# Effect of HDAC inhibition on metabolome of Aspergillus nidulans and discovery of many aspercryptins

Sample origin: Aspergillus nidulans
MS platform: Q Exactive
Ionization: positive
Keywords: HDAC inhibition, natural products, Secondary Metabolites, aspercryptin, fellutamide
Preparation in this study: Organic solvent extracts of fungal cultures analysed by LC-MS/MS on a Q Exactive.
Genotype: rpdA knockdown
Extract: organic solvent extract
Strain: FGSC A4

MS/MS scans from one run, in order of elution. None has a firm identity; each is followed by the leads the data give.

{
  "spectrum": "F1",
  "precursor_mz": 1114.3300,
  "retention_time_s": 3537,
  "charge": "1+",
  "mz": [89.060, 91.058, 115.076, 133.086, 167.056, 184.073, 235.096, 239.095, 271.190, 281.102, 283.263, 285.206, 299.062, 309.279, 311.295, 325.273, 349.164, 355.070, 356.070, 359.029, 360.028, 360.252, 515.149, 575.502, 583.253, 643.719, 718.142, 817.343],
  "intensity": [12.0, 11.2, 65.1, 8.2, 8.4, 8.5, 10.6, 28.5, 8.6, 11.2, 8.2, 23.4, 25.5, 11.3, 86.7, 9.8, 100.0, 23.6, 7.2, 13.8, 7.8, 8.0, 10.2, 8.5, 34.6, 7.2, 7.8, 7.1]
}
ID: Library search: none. Formula: undetermined. Small ions: 115.076 C6H11O2+, 89.060 C4H9O2+.

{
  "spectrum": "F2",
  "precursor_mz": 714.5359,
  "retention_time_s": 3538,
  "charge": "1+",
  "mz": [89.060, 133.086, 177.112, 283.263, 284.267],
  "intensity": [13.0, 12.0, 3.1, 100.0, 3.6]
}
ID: [M+NH4]+ of C36H72O12; probably CCCCCCCCCCCCCCCC(=O)OCCOCCOCCOCCOCCOCCOCCOCCOCCOCCO or a near isomer. Confidence 0.74.
Possible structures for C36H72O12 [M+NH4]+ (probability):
  CCCCCCCCCCCCCCCC(=O)OCCOCCOCCOCCOCCOCCOCCOCCOCCOCCO 0.74
  something else 0.26
Peak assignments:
  283.263 C18H35O2+
  133.086 C6H13O3+
  89.060 C4H9O2+

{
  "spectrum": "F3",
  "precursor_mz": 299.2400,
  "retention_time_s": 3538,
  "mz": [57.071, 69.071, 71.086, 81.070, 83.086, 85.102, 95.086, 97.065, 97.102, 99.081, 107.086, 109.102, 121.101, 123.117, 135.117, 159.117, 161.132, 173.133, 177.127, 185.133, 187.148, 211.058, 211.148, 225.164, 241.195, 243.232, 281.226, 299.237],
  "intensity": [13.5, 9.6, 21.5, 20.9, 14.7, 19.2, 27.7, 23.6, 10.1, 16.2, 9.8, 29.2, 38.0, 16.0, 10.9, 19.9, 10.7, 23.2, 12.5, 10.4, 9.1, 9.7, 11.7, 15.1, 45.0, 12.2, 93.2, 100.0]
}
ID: Tentative composition C21H31O+. Confidence 0.79.
Peak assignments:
  299.237 precursor
  281.226 C21H29+ loss of H2O
  241.195 C18H25+ loss of C3H6O
  225.164 C17H21+ loss of C4H10O
  211.148 C16H19+ loss of C5H12O
  187.148 C14H19+
  185.133 C14H17+
  177.127 C12H17O+
  173.133 C13H17+
  161.132 C12H17+
  159.117 C12H15+
  135.117 C10H15+
  123.117 C9H15+
  121.101 C9H13+
  109.102 C8H13+
  107.086 C8H11+
  99.081 C6H11O+
  97.102 C7H13+
  97.065 C6H9O+
  95.086 C7H11+
  85.102 C6H13+
  83.086 C6H11+
  81.070 C6H9+
  71.086 C5H11+
  69.071 C5H9+
  57.071 C4H9+

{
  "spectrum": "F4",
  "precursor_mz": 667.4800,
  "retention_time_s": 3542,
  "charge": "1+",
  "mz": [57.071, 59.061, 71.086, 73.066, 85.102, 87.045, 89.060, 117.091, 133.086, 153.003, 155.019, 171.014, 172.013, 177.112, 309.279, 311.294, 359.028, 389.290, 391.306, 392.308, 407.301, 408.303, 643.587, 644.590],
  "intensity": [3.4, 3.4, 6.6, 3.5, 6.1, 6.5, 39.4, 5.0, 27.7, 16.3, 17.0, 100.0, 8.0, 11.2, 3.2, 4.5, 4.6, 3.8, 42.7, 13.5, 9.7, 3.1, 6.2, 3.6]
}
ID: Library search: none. Formula: undetermined. Small ions: 117.091 C6H13O2+, 89.060 C4H9O2+, 87.045 C4H7O2+, 85.102 C6H13+, 71.086 C5H11+.

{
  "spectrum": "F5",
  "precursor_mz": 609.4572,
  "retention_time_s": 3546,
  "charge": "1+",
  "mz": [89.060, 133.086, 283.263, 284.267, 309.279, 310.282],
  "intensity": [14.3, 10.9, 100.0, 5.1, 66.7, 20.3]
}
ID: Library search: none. Candidate ion formulas, none certain: C32H65O10+, score 0.77. If right, neutral C32H64O10, [M+H]+. If C32H65O10+: fragments: 309.279 C20H37O2+, 283.263 C18H35O2+, 133.086 C6H13O3+, 89.060 C4H9O2+.

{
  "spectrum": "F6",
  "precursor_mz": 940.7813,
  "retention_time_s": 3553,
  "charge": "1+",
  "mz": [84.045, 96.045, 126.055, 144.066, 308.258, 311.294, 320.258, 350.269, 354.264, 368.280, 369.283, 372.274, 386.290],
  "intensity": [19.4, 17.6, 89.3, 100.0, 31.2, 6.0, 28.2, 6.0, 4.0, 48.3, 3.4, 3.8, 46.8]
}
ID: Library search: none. Formula: undetermined. Small ions: 144.066 C6H10NO3+, 126.055 C6H8NO2+, 96.045 C5H6NO+, 84.045 C4H6NO+.

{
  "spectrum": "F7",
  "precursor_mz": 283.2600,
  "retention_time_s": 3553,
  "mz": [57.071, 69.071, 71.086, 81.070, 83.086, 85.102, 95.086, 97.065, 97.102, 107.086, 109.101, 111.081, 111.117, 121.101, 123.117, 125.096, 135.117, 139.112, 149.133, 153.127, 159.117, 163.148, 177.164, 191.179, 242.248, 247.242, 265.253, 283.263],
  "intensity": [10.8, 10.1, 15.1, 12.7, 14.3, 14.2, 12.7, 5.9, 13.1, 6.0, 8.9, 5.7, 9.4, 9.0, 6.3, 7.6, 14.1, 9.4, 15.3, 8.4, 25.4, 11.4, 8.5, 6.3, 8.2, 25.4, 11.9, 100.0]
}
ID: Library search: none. Formula: undetermined. Small ions: 83.086 C6H11+, 81.070 C6H9+, 71.086 C5H11+, 69.071 C5H9+, 57.071 C4H9+.

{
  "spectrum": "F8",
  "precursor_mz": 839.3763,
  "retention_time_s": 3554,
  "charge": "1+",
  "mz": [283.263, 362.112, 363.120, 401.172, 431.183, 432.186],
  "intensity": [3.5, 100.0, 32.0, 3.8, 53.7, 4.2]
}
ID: Tentative composition C50H56NaO10+. Confidence 0.68.
Peak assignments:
  431.183 C25H28NaO5+
  363.120 C29H15+
  362.112 C20H19NaO5+•

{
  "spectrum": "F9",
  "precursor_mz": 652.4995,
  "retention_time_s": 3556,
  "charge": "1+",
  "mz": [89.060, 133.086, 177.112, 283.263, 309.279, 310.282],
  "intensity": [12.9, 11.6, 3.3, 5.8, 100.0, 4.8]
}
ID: Tentatively CCCCCCCCC=CCCCCCCCC(=O)OCCOCCOCCOCCOCCOCCOCCOCCO or a related isomer (C34H66O10, [M+NH4]+). Likely class: Fatty Acyls. Confidence 0.58.
Possible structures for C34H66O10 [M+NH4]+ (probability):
  CCCCCCCCC=CCCCCCCCC(=O)OCCOCCOCCOCCOCCOCCOCCOCCO 0.58
  something else 0.42
Peak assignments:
  309.279 C20H37O2+
  283.263 C18H35O2+

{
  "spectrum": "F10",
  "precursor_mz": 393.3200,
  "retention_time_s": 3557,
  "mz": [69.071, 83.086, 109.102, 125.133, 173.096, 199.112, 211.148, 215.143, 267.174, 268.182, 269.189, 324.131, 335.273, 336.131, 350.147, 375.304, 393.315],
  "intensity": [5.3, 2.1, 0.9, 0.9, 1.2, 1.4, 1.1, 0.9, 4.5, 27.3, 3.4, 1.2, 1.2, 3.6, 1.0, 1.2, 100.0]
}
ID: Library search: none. Formula: undetermined. Small ions: 83.086 C6H11+, 69.071 C5H9+.

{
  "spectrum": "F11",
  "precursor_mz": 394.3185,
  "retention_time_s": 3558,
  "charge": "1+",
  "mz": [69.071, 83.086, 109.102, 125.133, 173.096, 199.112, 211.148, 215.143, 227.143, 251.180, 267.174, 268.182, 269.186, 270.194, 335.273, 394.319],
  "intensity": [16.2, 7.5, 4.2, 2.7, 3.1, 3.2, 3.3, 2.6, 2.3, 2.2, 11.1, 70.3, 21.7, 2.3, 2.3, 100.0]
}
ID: Tentative composition C28H41O+. The selected precursor is its M+1 isotope peak. Confidence 0.83.

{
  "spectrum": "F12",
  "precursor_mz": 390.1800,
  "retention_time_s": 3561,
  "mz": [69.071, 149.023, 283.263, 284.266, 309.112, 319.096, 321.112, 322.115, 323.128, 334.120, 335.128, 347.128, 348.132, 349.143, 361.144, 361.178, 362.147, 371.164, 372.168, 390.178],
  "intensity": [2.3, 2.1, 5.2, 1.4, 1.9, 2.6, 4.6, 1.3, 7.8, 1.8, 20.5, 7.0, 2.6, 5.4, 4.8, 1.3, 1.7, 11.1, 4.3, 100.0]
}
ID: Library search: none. Candidate ion formulas, none certain: C23H24N3O3+, score 0.12. Small ions: 69.071 C5H9+.

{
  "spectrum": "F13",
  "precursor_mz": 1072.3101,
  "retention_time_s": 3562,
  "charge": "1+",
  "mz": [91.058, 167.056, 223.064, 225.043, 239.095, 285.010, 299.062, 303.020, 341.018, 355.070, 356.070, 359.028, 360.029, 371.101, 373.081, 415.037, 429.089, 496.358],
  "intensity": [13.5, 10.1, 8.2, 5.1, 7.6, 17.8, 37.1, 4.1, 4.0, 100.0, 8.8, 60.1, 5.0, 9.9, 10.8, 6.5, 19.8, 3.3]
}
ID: Reads as siloxane background ion. Confidence 0.95.

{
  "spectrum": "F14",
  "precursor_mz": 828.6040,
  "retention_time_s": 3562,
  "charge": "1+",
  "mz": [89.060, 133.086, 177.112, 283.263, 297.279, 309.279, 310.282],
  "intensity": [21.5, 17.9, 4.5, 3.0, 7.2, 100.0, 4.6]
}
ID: Tentatively CCCCCCCCC=CCCCCCCCC(=O)OCCOCCOCCOCCOCCOCCOCCOCCOCCOCCOCCOCCO or a related isomer (C42H82O14, [M+NH4]+). Confidence 0.67.
Possible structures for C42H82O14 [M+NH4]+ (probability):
  CCCCCCCCC=CCCCCCCCC(=O)OCCOCCOCCOCCOCCOCCOCCOCCOCCOCCOCCOCCO 0.67
  something else 0.33
Peak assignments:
  309.279 C20H37O2+
  297.279 C19H37O2+
  177.112 C8H17O4+
  133.086 C6H13O3+
  89.060 C4H9O2+

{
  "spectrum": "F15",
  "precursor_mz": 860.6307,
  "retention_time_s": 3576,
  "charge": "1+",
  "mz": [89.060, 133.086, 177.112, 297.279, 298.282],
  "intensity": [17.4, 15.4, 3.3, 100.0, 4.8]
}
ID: C43H90NO15+; most likely C43H86O15 as [M+NH4]+. No structure assigned. Confidence 0.81.
Possible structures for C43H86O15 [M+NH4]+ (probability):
  CCCCCCCCCCCCCCCCC(=O)OCCOCCOCCOCCOCCOCCOCCOCCOCCOCCOCCOCCOCCO (in silico) 0.18
  something else 0.82
Peak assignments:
  297.279 C19H37O2+
  133.086 C6H13O3+
  89.060 C4H9O2+

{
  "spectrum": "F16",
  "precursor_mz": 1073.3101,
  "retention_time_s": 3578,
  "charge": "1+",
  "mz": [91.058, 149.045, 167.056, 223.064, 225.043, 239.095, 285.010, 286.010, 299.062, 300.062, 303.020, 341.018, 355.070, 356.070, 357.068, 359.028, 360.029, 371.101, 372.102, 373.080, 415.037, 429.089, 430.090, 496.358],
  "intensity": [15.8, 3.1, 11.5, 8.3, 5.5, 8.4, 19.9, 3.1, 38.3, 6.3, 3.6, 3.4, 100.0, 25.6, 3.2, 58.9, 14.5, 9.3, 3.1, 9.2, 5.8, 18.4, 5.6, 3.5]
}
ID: Reads as siloxane background ion. Confidence 0.95.

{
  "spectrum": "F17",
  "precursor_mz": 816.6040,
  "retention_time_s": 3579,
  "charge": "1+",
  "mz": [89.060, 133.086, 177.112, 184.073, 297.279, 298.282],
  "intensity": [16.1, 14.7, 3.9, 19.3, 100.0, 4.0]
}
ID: C41H86NO14+; most likely C41H82O14 as [M+NH4]+. No structure assigned. Confidence 0.89.
Possible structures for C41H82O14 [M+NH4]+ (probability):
  CCCCCCCCCCCCCCCCC(=O)OCCOCCOCCOCCOCCOCCOCCOCCOCCOCCOCCOCCO (in silico) 0.19
  something else 0.81
Peak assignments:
  297.279 C19H37O2+
  184.073 C9H12O4+•
  133.086 C6H13O3+
  89.060 C4H9O2+

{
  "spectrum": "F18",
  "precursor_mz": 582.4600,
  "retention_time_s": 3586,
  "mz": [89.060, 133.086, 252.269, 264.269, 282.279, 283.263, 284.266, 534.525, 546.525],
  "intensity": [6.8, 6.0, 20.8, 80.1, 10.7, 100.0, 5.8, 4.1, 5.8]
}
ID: Tentative composition C30H64NO9+. Another ion of the same compound would help confirm this. Confidence 0.51.
Peak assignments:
  283.263 C18H35O2+
  282.279 C18H36NO+
  264.269 C18H34N+
  252.269 C17H34N+
  133.086 C6H13O3+
  89.060 C4H9O2+

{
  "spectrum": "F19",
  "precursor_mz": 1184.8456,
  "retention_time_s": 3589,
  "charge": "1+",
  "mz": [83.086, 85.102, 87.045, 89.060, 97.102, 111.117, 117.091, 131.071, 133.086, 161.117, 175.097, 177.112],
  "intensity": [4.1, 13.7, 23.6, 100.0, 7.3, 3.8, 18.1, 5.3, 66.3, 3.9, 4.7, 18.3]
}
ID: C58H122NO22+; most likely C58H118O22 as [M+NH4]+. No structure assigned. Confidence 0.75.
Possible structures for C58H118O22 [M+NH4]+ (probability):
  CCCCCCCCCCCCCCCCOCCOCCOCCOCCOCCOCCOCCOCCOCCOCCOCCOCCOCCOCCOCCOCCOCCOCCOCCOCCOCCO 0.21
  something else 0.79
Peak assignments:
  177.112 C8H17O4+
  175.097 C8H15O4+
  133.086 C6H13O3+
  131.071 C6H11O3+
  117.091 C6H13O2+
  97.102 C7H13+
  89.060 C4H9O2+
  87.045 C4H7O2+
  85.102 C6H13+
  83.086 C6H11+
